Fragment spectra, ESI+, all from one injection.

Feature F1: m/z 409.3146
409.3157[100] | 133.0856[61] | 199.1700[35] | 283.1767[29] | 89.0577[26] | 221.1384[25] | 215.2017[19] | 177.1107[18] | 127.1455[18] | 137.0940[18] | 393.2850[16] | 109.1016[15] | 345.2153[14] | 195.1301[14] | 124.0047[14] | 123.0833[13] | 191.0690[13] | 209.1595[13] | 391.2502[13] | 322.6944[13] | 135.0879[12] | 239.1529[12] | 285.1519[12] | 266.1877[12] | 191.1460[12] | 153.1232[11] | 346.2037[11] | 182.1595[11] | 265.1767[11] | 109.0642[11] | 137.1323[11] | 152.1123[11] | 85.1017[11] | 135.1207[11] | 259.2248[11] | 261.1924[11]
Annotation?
Fragments with one fitting formula: 137.1323 C10H17+, 109.1016 C8H13+, 85.1017 C6H13+. Ranked ion formulas (unconfirmed): C21H45O7+ 0.17. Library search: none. Retention time: 352 s.

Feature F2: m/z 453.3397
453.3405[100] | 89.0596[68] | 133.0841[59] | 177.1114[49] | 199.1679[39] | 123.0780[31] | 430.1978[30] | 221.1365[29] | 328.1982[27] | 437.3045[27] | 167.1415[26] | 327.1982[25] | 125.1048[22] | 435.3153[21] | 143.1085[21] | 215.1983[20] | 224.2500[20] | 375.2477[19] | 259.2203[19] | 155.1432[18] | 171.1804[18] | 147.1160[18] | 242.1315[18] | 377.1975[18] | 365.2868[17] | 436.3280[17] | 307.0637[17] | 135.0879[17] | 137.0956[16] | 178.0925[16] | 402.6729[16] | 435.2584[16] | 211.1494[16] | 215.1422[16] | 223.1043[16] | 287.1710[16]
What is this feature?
Best ion formula, uncertain: C23H49O8+. This scan alone may not settle the call. Retention time: 352 s.

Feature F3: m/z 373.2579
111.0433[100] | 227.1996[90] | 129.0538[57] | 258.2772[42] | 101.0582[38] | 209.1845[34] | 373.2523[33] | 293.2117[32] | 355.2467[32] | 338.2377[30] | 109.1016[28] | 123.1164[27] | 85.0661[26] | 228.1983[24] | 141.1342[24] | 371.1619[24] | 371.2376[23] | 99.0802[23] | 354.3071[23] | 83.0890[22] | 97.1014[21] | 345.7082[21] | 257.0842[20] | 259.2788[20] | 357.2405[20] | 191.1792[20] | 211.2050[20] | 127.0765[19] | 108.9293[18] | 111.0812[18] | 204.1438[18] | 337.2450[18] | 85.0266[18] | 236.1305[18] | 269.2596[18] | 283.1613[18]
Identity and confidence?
Best ion formula, uncertain: C20H37O6+. Retention time: 361 s.

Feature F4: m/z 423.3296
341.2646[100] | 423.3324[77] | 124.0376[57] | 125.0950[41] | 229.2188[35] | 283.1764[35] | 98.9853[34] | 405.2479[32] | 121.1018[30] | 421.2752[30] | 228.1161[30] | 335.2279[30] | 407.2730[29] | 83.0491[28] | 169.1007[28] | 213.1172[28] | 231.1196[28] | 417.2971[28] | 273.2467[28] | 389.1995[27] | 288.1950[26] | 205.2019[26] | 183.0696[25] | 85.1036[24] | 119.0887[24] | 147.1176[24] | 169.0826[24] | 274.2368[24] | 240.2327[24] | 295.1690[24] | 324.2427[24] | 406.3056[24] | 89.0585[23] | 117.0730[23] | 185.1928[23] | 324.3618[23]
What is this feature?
Fragments with one fitting formula: 169.1007 C13H13+, 147.1176 C11H15+, 121.1018 C9H13+. No formula scored well. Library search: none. Retention time: 361 s.

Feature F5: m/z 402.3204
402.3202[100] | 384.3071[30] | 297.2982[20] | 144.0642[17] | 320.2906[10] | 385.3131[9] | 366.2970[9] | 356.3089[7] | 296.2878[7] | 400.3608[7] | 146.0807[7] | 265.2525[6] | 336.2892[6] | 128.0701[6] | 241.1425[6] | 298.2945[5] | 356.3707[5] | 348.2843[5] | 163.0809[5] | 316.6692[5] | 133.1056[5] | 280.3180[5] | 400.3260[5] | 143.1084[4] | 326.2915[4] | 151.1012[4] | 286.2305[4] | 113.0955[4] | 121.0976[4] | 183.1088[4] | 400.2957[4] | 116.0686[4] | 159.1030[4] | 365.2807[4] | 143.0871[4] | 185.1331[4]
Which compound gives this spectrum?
Best ion formula, uncertain: C22H44NO5+. This scan alone may not settle the call. Retention time: 363 s.

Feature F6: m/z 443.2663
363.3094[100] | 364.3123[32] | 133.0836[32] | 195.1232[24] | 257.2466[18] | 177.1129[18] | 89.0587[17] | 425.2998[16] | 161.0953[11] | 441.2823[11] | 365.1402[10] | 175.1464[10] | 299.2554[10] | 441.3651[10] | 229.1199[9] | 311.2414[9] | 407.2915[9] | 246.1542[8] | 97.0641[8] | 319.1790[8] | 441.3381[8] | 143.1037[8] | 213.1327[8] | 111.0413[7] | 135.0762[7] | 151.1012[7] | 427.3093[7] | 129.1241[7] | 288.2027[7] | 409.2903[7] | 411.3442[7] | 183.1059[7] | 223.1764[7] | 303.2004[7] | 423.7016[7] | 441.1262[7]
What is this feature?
Tentatively CCCCCCCCCCCCOCCOCCOCCOCCOS(=O)(=O)O or a related isomer (C20H42O8S, [M+H]+). Likely class: Organic sulfuric acids and derivatives. This scan alone may not settle the call. Estimated probability 0.61. Retention time: 363 s.
Possible structures for C20H42O8S [M+H]+ (probability): CCCCCCCCCCCCOCCOCCOCCOCCOS(=O)(=O)O: 0.61 | not listed: 0.39
Annotated peaks: m/z 89.0587 C4H9O2+ | m/z 97.0641 C6H9O+ | m/z 161.0953 C11H13O+ | m/z 177.1129 C8H17O4+ | m/z 195.1232 C8H19O5+ | m/z 257.2466 C16H33O2+ (C4H10O6S lost) | m/z 311.2414 C19H35OS+ (CH8O7 lost) | m/z 363.3094 C20H43O5+ (SO3 lost)

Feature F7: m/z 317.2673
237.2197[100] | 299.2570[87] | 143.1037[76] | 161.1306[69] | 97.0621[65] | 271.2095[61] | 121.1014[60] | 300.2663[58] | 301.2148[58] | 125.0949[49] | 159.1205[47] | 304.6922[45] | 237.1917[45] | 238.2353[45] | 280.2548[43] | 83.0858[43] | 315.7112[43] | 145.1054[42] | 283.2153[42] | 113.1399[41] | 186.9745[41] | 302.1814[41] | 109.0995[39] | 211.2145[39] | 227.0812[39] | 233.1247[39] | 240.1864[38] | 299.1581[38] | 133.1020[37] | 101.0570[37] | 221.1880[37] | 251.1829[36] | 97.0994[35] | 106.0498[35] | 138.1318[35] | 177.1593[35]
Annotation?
Best ion formula, uncertain: C18H37O4+. This scan alone may not settle the call. Some main peaks are unassigned, so the spectrum may be mixed. Retention time: 365 s.

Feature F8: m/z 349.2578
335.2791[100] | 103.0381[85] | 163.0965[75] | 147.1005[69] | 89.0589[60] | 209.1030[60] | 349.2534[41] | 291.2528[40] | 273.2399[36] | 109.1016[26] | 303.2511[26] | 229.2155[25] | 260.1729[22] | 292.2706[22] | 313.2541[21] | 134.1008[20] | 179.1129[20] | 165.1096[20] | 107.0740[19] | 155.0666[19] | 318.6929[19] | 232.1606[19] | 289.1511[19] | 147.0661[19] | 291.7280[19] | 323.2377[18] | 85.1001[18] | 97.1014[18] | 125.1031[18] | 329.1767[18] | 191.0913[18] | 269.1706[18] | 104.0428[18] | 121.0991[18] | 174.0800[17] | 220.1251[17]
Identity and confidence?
Best ion formula, uncertain: C18H37O6+. Retention time: 378 s.

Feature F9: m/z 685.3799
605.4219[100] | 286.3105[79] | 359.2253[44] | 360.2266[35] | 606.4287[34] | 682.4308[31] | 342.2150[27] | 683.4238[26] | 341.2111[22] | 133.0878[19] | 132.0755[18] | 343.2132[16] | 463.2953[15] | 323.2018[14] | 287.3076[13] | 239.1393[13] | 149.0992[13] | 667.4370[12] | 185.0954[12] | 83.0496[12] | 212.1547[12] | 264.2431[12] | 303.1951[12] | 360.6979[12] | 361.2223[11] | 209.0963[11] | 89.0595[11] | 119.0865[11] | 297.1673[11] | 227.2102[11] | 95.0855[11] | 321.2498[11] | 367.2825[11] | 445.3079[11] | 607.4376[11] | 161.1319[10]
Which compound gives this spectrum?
Neutral losses: SO3 to 605.4219. Fragments with one fitting formula: 161.1319 C12H17+, 119.0865 C9H11+, 95.0855 C7H11+, 89.0595 C4H9O2+, 83.0496 C5H7O+. No formula scored well. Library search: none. Retention time: 382 s.

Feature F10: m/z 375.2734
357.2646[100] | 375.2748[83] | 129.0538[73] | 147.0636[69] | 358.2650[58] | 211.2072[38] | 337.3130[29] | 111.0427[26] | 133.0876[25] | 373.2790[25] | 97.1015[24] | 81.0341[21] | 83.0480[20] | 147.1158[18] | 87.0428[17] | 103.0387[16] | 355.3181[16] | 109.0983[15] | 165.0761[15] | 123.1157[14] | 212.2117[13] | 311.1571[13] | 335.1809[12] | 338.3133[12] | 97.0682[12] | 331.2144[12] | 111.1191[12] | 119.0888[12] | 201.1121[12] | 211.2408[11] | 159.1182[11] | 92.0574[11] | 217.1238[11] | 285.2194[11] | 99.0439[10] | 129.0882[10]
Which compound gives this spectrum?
Fragments with one fitting formula: 103.0387 C4H7O3+, 97.1015 C7H13+, 81.0341 C5H5O+. No formula scored well. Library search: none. Retention time: 387 s.

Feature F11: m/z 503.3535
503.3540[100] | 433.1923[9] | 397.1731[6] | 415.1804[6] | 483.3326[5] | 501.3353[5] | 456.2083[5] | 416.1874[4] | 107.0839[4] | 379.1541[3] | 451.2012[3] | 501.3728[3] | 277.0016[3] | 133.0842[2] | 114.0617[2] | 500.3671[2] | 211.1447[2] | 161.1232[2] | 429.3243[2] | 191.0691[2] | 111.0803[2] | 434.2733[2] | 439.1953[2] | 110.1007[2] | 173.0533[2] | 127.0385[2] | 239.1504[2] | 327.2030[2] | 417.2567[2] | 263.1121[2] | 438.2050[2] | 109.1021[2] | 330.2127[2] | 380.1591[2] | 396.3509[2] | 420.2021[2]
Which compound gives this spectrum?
Fragments with one fitting formula: 109.1021 C8H13+. No formula scored well. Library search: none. Retention time: 390 s.

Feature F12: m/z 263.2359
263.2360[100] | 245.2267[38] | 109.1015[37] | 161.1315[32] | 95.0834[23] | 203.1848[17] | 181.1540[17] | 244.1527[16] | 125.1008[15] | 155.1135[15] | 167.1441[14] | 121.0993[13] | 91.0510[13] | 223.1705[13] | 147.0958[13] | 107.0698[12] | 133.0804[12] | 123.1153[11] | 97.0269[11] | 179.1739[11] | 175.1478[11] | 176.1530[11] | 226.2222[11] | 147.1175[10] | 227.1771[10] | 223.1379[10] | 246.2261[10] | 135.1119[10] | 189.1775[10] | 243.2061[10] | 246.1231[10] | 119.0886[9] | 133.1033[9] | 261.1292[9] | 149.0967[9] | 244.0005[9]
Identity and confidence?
Best ion formula, uncertain: C18H31O+. Retention time: 393 s.

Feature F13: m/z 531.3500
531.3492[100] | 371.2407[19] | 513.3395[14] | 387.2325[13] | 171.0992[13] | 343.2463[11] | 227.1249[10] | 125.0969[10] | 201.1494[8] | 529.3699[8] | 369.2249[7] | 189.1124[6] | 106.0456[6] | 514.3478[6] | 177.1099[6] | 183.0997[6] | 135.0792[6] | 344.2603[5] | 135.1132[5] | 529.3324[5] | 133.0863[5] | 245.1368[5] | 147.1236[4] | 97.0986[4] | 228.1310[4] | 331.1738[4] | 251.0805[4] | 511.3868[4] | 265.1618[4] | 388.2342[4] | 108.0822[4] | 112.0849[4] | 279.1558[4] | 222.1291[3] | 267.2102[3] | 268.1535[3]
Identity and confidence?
Neutral losses: H2O to 513.3395. Fragments with one fitting formula: 147.1236 C5H15N4O+, 133.0863 C6H13O3+, 125.0969 C8H13O+. No formula scored well. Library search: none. Retention time: 396 s.

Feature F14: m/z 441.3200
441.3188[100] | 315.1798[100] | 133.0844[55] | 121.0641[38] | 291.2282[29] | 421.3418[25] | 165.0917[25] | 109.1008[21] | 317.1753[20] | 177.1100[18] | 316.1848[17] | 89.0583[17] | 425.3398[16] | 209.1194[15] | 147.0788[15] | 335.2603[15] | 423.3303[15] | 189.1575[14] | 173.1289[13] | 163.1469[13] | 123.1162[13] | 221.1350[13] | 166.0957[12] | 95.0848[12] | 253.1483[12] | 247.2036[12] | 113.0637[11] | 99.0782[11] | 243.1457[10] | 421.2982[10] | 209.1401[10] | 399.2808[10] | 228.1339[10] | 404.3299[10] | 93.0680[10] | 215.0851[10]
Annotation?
The ion is C25H45O6+. This scan alone may not settle the call. Retention time: 408 s.

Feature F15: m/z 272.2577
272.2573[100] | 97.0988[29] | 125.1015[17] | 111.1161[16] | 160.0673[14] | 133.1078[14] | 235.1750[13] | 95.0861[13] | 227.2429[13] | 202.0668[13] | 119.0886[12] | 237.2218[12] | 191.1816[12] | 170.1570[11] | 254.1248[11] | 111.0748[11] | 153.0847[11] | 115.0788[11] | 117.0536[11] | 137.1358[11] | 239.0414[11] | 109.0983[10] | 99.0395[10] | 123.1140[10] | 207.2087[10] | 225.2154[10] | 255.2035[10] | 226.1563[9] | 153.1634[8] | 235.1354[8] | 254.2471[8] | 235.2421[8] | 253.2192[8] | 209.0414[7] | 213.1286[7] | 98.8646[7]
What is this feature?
The ion is C16H34NO2+. This scan alone may not settle the call. Some main peaks are unassigned, so the spectrum may be mixed. Retention time: 410 s.

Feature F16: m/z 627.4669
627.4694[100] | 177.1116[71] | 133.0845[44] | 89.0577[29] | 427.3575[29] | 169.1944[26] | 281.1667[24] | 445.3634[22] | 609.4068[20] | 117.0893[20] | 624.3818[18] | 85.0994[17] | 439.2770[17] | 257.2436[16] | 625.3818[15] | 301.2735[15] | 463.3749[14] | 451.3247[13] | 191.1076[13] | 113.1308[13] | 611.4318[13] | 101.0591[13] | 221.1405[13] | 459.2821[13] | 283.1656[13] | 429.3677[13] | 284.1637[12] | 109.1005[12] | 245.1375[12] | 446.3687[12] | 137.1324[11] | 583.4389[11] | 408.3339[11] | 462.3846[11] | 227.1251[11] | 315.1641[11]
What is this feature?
Ion C32H67O11+, likely [M+H]+ of C32H66O11; structure open. Retention time: 413 s.

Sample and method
Listed for the study as a whole: Homo sapiens, environmental samples
Instrument: maXis
Preparation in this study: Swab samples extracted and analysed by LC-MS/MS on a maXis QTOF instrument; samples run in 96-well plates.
This injection: material: house wall surface
Project: Amazon skin and environmental samples
Accession: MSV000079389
